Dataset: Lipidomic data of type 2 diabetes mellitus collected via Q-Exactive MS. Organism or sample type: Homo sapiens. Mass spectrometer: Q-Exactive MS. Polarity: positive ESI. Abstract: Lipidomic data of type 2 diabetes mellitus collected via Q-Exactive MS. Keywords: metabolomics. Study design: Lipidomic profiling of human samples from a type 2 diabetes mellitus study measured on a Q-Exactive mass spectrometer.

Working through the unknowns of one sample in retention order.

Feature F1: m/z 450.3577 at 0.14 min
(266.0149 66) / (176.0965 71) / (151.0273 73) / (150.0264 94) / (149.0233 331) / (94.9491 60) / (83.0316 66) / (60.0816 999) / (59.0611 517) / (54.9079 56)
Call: Small ions: 60.0816 C3H10N+, 59.0611 C2H7N2+. Formula: undetermined. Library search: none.

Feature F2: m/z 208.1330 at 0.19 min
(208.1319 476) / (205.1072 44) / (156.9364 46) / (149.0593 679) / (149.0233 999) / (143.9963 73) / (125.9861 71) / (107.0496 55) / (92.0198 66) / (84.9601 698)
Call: Ion formula probably C12H18NO2+. Some main peaks are unassigned, so the spectrum may be mixed.

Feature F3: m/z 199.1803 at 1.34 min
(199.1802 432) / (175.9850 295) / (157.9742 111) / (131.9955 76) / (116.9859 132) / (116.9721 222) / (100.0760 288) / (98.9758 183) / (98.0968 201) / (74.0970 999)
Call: Likely formula C11H22N2O ([M+H]+, ion C11H23N2O+). A better scan would help confirm this.
Peak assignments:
  199.1802: precursor
  100.0760: C5H10NO+ (loss of C6H13N)
  98.0968: C6H12N+
  74.0970: C4H12N+
Chance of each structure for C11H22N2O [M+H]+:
  3-cyclohexyl-1,1-diethylurea, CCN(CC)C(=O)NC1CCCCC1 0.23
  something else 0.77

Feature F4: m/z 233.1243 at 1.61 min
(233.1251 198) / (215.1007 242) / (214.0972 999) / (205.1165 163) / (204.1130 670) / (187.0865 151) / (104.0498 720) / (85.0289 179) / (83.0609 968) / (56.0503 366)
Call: Ion formula C8H17N4O4+; adduct and structure open. A better scan would help confirm this.

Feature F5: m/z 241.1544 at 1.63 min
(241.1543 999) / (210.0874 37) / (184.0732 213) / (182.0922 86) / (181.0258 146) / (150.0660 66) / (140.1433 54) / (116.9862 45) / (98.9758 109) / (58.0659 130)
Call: Small ions: 140.1433 C9H18N+, 58.0659 C3H8N+. Formula: undetermined. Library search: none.

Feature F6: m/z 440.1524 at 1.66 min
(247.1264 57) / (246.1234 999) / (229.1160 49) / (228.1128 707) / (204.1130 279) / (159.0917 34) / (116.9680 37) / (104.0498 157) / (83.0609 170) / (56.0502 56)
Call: Small ions: 104.0498 C7H6N+, 83.0609 C4H7N2+, 56.0502 C3H6N+. Formula: undetermined. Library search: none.

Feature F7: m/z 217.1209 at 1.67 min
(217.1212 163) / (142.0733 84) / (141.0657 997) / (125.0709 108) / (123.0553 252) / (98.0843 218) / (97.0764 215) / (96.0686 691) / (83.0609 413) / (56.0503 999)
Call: Small ions: 97.0764 C5H9N2+, 83.0609 C4H7N2+. Formula: undetermined. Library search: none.

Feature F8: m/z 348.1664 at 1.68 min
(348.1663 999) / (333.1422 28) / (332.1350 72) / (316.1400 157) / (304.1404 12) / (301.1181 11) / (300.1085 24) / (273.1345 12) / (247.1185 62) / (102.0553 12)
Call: Likely formula C16H21N5O4 ([M+H]+, ion C16H22N5O4+).

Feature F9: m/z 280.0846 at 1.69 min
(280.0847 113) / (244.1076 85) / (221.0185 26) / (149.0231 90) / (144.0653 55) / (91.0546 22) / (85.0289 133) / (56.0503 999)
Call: Likely formula C13H14ClN3O2 ([M+H]+, ion C13H15ClN3O2+).
Peak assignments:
  280.0847: precursor
  85.0289: C4H5O2+
  56.0503: C3H6N+
Chance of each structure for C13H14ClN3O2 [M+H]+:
  Imepitoin, O=C1N=C(N2CCOCC2)CN1c1ccc(Cl)cc1 0.33
  Cc1c(NC(=O)CCl)c(=O)n(-c2ccccc2)n1C 0.05
  something else 0.62

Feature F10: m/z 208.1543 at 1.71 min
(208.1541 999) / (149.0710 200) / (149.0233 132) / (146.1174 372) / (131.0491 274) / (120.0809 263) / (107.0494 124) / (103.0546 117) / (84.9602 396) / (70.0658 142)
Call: Likely formula C9H21NO4 ([M+H]+, ion C9H22NO4+).
Peak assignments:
  208.1541: precursor
  146.1174: C7H16NO2+ (loss of C2H6O2)
  120.0809: C8H10N+ (loss of CH12O4)
  107.0494: C7H7O+
  103.0546: C8H7+
  70.0658: C4H8N+

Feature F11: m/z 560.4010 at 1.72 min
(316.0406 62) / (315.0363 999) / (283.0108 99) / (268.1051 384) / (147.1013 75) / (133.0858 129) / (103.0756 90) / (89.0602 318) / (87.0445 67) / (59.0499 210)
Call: Ion formula C26H58NO11+; adduct and structure open. A better scan would help confirm this.

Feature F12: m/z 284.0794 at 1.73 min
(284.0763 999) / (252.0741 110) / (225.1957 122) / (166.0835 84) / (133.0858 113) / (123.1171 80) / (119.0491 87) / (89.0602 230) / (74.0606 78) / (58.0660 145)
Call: [M+K]+ of C13H15N3O2, probably 4-Acetamidoantipyrine, CC(=O)Nc1c(C)n(C)n(-c2ccccc2)c1=O. Class: Azoles. Another ion of the same compound would help confirm this.
Peak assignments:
  119.0491: C8H7O+
  74.0606: C3H8NO+
  58.0660: C3H8N+

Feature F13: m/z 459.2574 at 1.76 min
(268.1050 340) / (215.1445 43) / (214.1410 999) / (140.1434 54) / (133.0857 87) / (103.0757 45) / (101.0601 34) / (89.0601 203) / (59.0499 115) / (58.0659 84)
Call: Small ions: 140.1434 C9H18N+, 89.0601 C4H9O2+, 59.0499 C3H7O+. Commonly read as 89.0601 (polyethylene glycol unit), though other structures fit. Formula: undetermined. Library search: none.

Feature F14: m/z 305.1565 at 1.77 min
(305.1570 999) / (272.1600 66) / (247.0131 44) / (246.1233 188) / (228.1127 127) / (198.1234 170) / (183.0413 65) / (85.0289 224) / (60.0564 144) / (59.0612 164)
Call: Ion formula C12H26NaO7+; adduct and structure open. Another ion of the same compound would help confirm this.

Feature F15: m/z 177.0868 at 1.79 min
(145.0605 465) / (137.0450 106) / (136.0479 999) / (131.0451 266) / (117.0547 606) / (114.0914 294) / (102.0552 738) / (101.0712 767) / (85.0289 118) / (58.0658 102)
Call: Likely formula C6H12N2O4 ([M+H]+, ion C6H13N2O4+).
Peak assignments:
  145.0605: C5H9N2O3+ (loss of CH4O)
  131.0451: C4H7N2O3+ (loss of C2H6O)
  117.0547: C5H9O3+ (loss of CH4N2O)
  102.0552: C4H8NO2+ (loss of C2H5NO2)
  101.0712: C4H9N2O+ (loss of C2H4O3)
  85.0289: C4H5O2+ (loss of C2H8N2O2)
  58.0658: C3H8N+

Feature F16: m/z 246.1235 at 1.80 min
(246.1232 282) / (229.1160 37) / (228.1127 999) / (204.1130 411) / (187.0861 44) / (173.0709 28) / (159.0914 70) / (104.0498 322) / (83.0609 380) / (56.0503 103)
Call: Ion formula C13H16N3O2+; adduct and structure open. Class: Azoles.
Peak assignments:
  246.1232: precursor
  204.1130: C11H14N3O+ (loss of C2H2O)
  159.0914: C10H11N2+ (loss of C3H5NO2)
  104.0498: C7H6N+
  83.0609: C4H7N2+
  56.0503: C3H6N+

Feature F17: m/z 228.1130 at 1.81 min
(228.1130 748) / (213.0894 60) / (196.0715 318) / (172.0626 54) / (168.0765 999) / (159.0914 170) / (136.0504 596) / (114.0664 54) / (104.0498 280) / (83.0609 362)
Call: Ion formula probably C13H14N3O+.
Peak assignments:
  228.1130: precursor
  159.0914: C10H11N2+ (loss of C3H3NO)
  136.0504: C6H6N3O+ (loss of C7H8)
  114.0664: C4H8N3O+
  104.0498: C7H6N+
  83.0609: C4H7N2+

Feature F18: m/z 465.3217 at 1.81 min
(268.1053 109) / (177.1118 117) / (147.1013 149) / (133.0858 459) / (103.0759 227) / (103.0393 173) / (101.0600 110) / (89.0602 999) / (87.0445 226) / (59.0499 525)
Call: Small ions: 103.0759 C5H11O2+, 103.0393 C4H7O3+, 101.0600 C5H9O2+, 89.0602 C4H9O2+, 87.0445 C4H7O2+, 59.0499 C3H7O+. Commonly read as 89.0602 (polyethylene glycol unit), though other structures fit. Formula: undetermined. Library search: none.

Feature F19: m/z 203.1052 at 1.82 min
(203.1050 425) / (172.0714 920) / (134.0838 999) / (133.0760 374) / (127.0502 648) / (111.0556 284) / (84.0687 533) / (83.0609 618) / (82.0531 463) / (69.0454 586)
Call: Small ions: 133.0760 C8H9N2+, 83.0609 C4H7N2+, 69.0454 C3H5N2+. Formula: undetermined. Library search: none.

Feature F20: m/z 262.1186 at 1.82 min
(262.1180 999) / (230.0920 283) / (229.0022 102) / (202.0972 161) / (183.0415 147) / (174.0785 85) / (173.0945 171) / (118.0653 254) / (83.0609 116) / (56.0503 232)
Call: Ion formula C13H16N3O3+; adduct and structure open.
Peak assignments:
  262.1180: precursor
  202.0972: C11H12N3O+ (loss of C2H4O2)
  174.0785: C10H10N2O+•
  173.0945: C10H11N3+•
  118.0653: C8H8N+
  83.0609: C4H7N2+
  56.0503: C3H6N+

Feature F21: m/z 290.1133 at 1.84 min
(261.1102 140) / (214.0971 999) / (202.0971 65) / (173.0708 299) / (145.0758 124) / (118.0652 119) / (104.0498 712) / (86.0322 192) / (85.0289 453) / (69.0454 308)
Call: Ion formula probably C14H16N3O4+.
Peak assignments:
  173.0708: C10H9N2O+
  145.0758: C9H9N2+
  118.0652: C8H8N+
  104.0498: C7H6N+
  85.0289: C4H5O2+
  69.0454: C3H5N2+

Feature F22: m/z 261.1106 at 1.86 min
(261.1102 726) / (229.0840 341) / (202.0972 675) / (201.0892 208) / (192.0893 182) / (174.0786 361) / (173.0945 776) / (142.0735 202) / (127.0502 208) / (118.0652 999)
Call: Mass differences fit CH4O to 229.0840, C2H4O2 to 201.0892. Small ions: 127.0502 C5H7N2O2+, 118.0652 C8H8N+. Formula: undetermined. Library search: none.

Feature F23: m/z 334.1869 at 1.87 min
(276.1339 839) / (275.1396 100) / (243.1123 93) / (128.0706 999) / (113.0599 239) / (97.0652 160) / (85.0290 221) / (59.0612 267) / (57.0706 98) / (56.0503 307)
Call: Small ions: 128.0706 C6H10NO2+, 113.0599 C6H9O2+, 97.0652 C6H9O+, 85.0290 C4H5O2+, 57.0706 C4H9+. Formula: undetermined. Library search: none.

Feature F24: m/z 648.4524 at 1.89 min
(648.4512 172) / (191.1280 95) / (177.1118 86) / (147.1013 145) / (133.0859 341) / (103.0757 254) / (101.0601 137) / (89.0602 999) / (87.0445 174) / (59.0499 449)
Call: Likely formula C30H62O13 ([M+NH4]+, ion C30H66NO13+). Class: Organooxygen compounds.
Peak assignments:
  648.4512: precursor
  191.1280: C9H19O4+
  177.1118: C8H17O4+
  147.1013: C7H15O3+
  133.0859: C6H13O3+
  103.0757: C5H11O2+
  101.0601: C5H9O2+
  89.0602: C4H9O2+
  87.0445: C4H7O2+
  59.0499: C3H7O+

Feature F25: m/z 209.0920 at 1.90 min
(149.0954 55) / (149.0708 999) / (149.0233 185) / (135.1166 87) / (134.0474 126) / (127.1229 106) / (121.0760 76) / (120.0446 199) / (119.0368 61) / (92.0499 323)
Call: Likely formula C10H12N2O3 ([M+H]+, ion C10H13N2O3+).
Peak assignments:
  149.0708: C8H9N2O+ (loss of C2H4O2)
  149.0233: C8H5O3+ (loss of C2H8N2)
  134.0474: C7H6N2O+•
  121.0760: C7H9N2+ (loss of C3H4O3)
  120.0446: C7H6NO+ (loss of C3H7NO2)
  92.0499: C6H6N+

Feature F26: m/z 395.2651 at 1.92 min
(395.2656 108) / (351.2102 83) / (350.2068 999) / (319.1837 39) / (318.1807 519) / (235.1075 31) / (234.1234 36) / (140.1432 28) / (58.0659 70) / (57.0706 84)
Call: Small ions: 58.0659 C3H8N+, 57.0706 C4H9+. Formula: undetermined. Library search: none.

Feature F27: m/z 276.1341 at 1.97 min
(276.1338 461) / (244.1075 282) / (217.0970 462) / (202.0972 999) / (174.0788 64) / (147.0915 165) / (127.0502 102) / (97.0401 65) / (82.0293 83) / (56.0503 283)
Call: Ion formula probably C14H18N3O3+.
Peak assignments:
  276.1338: precursor
  217.0970: C12H13N2O2+ (loss of C2H5NO)
  202.0972: C11H12N3O+ (loss of C3H6O2)
  147.0915: C9H11N2+
  127.0502: C5H7N2O2+
  97.0401: C4H5N2O+
  82.0293: C4H4NO+
  56.0503: C3H6N+
Chance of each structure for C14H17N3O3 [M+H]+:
  methyl N-[3-(2-acetamidoethyl)-1H-indol-5-yl]carbamate, COC(=O)Nc1ccc2[nH]cc(CCNC(C)=O)c2c1 0.40
  something else 0.60

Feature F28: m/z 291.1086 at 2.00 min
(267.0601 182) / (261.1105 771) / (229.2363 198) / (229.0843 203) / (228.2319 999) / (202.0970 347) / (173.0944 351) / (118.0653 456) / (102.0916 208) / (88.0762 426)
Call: Small ions: 118.0653 C8H8N+, 102.0916 C5H12NO+, 88.0762 C4H10NO+. Formula: undetermined. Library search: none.

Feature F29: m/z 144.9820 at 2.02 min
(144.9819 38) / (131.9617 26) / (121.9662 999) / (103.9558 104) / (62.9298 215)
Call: Reads as inorganic or metal-containing ion.

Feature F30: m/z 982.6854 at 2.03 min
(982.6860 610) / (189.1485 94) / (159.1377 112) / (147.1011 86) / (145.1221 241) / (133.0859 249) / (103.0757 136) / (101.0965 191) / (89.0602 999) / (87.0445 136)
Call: Small ions: 103.0757 C5H11O2+, 101.0965 C6H13O+, 89.0602 C4H9O2+, 87.0445 C4H7O2+. Commonly read as 89.0602 (polyethylene glycol unit), though other structures fit. Formula: undetermined. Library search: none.
